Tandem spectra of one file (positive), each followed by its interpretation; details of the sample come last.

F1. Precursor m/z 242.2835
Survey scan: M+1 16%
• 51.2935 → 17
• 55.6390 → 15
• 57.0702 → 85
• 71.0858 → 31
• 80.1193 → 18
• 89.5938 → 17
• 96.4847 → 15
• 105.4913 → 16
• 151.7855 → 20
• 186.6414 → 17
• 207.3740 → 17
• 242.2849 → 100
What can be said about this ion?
Composition C16H36N+; not identified further. RT 12.8 min. CE 40.

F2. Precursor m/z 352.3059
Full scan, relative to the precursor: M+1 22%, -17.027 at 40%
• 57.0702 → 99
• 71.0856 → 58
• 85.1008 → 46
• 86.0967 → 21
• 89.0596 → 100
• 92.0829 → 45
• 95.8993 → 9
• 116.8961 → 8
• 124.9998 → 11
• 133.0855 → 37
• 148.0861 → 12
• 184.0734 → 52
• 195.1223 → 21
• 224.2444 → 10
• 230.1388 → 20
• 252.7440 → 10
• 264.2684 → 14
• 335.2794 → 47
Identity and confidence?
Mass differences fit NH3 to 335.2794. RT 13.2 min. CE 40.

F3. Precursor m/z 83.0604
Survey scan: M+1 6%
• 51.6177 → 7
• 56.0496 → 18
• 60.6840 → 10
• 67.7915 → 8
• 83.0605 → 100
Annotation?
Composition C4H7N2+; not identified further. May be an in-source fragment. RT 12.3 min. CE 40.

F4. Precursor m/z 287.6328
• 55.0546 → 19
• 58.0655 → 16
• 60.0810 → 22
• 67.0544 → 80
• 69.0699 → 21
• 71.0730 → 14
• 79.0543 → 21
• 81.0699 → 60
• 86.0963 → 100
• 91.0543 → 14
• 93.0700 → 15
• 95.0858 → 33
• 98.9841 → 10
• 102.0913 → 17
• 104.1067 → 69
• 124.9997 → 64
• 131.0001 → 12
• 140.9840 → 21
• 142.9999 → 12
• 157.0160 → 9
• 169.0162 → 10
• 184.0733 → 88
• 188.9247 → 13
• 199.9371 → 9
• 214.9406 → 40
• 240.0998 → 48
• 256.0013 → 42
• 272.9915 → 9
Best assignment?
Reads as multiply charged ion. Another ion of the same compound would help confirm this. Confidence 0.90. RT 13.1 min. CE 40.

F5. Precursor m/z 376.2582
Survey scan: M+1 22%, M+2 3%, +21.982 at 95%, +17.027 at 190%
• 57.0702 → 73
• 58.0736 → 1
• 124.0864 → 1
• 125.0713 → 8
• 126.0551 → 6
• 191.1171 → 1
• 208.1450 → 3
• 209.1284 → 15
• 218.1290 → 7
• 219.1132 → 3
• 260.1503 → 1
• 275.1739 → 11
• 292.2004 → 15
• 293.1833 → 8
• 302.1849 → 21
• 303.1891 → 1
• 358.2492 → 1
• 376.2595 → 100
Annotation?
[M+H]+ of C21H33N3O3, probably CC(C)(C)C(=O)Nc1cc(NC(=O)C(C)(C)C)cc(NC(=O)C(C)(C)C)c1. Confidence 0.75. RT 12.6 min. CE 40.
Chance of each structure for C21H33N3O3 [M+H]+: CC(C)(C)C(=O)Nc1cc(NC(=O)C(C)(C)C)cc(NC(=O)C(C)(C)C)c1 (75%); something else (25%)
Fragment ions: 376.2595: C21H34N3O3+ (precursor); 219.1132: C12H15N2O2+; 218.1290: C12H16N3O+; 209.1284: C11H17N2O2+; 208.1450: C11H18N3O+; 126.0551: C6H8NO2+; 125.0713: C6H9N2O+; 57.0702: C4H9+

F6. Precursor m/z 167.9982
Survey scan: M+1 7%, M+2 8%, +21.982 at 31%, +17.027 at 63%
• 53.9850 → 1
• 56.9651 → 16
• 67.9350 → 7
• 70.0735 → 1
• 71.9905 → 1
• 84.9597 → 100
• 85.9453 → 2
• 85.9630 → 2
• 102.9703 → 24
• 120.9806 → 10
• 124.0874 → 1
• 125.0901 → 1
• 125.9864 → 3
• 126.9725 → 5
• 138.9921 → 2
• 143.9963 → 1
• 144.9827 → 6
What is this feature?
Reads as inorganic or metal-containing ion. Confidence 0.80. RT 12.9 min. CE 40.

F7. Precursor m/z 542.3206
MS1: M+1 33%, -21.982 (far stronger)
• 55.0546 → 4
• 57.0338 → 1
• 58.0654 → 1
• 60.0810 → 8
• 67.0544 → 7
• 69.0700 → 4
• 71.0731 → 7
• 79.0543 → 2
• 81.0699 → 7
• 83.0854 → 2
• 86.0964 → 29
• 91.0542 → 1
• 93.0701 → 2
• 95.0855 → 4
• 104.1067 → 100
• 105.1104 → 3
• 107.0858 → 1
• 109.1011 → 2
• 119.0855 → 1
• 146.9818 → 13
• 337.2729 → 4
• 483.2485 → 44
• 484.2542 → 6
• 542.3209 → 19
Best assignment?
C26H50NNaO7P+; most likely C26H50NO7P as [M+Na]+. No structure assigned. Likely class: Glycerophospholipids. Confidence 0.97. RT 13.1 min. CE 40.
Fragment ions: 542.3209: C26H50NNaO7P+ (precursor); 483.2485: C23H41NaO7P+ loss of C3H9N; 146.9818: C2H5NaO4P+; 104.1067: C5H14NO+; 95.0855: C7H11+; 86.0964: C5H12N+; 81.0699: C6H9+; 67.0544: C5H7+; 60.0810: C3H10N+

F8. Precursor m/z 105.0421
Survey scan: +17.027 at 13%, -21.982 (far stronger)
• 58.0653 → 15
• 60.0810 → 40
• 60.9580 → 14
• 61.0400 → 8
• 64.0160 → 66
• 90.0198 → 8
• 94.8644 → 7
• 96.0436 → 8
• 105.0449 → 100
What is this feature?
Unassigned. RT 12.6 min. CE 40.

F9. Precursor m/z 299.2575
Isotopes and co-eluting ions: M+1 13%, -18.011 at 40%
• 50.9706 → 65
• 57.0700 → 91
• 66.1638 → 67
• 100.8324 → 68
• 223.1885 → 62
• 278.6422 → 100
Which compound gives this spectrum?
Composition C18H35O3+; not identified further. A better scan would help confirm this. Much of the strong signal is not assigned to this ion. RT 12.7 min. CE 40.

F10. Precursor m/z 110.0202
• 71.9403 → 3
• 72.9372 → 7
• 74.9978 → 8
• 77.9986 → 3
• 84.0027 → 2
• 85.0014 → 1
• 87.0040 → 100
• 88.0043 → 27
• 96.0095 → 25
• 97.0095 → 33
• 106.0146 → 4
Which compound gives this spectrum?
Likely magnesium adduct ion: MgC2H4N3O+. A better scan would help confirm this. Confidence 0.90. RT 12.7 min. CE 40.

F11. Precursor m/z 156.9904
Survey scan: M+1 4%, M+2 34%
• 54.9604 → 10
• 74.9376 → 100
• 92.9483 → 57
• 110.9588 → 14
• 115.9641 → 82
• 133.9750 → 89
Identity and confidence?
Reads as inorganic or metal-containing ion. Confidence 0.80. RT 12.7 min. CE 40.

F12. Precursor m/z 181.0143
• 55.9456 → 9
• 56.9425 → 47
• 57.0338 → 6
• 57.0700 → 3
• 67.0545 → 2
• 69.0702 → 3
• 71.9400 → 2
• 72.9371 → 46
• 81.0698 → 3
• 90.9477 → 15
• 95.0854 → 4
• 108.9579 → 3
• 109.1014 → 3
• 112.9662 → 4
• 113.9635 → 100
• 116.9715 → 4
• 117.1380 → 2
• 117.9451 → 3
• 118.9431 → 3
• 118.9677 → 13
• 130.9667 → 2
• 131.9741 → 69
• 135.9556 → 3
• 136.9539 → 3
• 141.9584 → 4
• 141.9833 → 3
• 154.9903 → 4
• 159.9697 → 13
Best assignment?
Reads as inorganic or metal-containing ion. Confidence 0.80. The spectrum may be mixed. RT 12.3 min. CE 40.

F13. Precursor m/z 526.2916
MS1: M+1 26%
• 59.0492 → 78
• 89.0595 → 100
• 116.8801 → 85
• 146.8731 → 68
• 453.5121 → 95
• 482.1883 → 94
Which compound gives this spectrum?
Composition C27H45NO7P+; not identified further. A better scan would help confirm this. Much of the strong signal is not assigned to this ion. RT 13.1 min. CE 40.

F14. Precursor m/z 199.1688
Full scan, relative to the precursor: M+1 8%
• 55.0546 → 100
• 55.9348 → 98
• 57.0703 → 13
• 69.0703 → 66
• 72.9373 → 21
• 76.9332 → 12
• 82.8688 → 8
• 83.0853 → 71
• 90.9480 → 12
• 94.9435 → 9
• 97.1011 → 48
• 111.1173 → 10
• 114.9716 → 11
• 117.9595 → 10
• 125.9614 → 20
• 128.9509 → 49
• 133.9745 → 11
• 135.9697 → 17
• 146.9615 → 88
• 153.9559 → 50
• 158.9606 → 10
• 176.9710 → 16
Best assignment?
Composition C12H23O2+; not identified further. Much of the strong signal is not assigned to this ion. RT 13.2 min. CE 40.

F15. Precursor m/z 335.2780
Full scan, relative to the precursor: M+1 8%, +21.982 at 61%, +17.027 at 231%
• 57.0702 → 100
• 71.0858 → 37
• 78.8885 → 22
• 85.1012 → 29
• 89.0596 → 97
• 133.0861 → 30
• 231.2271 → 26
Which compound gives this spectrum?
Tentatively 2-[2-[2-(2-decoxyethoxy)ethoxy]ethoxy]ethanol, CCCCCCCCCCOCCOCCOCCOCCO or a related isomer (C18H38O5, [M+H]+). Confidence 0.67. RT 13.1 min. CE 40.
Chance of each structure for C18H38O5 [M+H]+: 2-[2-[2-(2-decoxyethoxy)ethoxy]ethoxy]ethanol, CCCCCCCCCCOCCOCCOCCOCCO (67%); something else (33%)
Fragment ions: 85.1012: C6H13+; 71.0858: C5H11+; 57.0702: C4H9+

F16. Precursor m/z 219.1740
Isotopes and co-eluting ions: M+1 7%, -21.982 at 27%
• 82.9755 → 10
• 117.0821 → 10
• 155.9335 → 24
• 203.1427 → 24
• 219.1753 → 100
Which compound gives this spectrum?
Best ion formula, uncertain: C15H23O+. RT 12.8 min. CE 40.

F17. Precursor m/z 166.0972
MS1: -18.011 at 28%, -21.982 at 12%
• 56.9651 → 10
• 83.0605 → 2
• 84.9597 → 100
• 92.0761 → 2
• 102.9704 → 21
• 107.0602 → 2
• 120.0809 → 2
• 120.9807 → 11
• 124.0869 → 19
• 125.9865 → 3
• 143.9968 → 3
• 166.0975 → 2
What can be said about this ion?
Best ion formula, uncertain: C8H12N3O+. This spectrum alone may not be enough to confirm it. Much of the strong signal is not assigned to this ion. RT 12.3 min. CE 40.

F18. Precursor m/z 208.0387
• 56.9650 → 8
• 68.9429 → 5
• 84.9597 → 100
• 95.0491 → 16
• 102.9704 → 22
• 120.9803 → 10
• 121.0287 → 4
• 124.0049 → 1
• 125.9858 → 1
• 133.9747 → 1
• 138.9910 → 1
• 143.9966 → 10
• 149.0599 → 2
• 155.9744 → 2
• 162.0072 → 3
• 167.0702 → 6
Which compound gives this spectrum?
Reads as inorganic or metal-containing ion. Confidence 0.80. RT 13.4 min. CE 40.

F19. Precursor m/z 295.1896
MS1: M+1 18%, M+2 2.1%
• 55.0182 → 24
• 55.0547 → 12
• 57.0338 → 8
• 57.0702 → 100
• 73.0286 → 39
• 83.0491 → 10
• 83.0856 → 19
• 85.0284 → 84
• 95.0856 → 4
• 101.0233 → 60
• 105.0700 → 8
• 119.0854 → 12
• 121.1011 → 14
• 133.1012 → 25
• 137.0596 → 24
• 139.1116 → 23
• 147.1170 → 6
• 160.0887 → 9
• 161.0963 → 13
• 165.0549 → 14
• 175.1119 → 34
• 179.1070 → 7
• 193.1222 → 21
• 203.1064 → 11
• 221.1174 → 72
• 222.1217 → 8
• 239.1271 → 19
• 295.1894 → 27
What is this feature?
C17H27O4+; most likely C17H26O4 as [M+H]+. No structure assigned. Confidence 0.87. RT 12.8 min. CE 40.
Fragment ions: 295.1894: C17H27O4+ (precursor); 239.1271: C13H19O4+ loss of C4H8; 221.1174: C13H17O3+ loss of C4H10O; 193.1222: C12H17O2+; 179.1070: C11H15O2+; 175.1119: C12H15O+; 165.0549: C9H9O3+; 161.0963: C11H13O+; 147.1170: C11H15+; 139.1116: C9H15O+; 137.0596: C8H9O2+; 133.1012: C10H13+; 121.1011: C9H13+; 119.0854: C9H11+; 105.0700: C8H9+; 101.0233: C4H5O3+; 85.0284: C4H5O2+; 83.0856: C6H11+; 83.0491: C5H7O+; 73.0286: C3H5O2+; 57.0702: C4H9+; 57.0338: C3H5O+; 55.0547: C4H7+; 55.0182: C3H3O+

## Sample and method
Organism or sample type: Canis lupus familiaris
Acquired on: Thermo Q Exactive Orbitrap
Material: serum
Run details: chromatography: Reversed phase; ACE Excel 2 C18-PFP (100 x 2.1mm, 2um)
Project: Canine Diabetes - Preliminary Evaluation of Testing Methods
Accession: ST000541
